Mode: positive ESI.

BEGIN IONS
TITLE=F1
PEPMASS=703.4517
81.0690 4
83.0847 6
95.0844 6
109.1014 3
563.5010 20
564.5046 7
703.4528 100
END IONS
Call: Tentative composition C42H64NaO7+. This ion alone may not settle the call. Retention 20.0 min.

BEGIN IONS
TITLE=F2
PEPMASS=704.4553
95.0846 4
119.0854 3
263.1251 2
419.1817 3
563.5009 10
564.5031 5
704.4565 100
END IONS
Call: Tentative composition C42H64NaO7+. The selected precursor is its M+1 isotope peak. Retention 20.2 min.

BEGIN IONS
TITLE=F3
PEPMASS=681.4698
91.0531 3
119.0849 100 C9H11+
120.0884 11
133.0645 2
681.4736 16 C42H65O7+ precursor
END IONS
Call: Tentative composition C42H65O7+. This ion alone may not settle the call. Retention 20.2 min.

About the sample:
Organism: Burkholderia
Instrument: impact
This injection: strain: Burkholderia dolosa AU0645; extract: ethyl acetate; medium: LB; time: 48 h
Data set: Burkholderia trimethoprim LB
Tags: Burkholderia, Trimethoprim
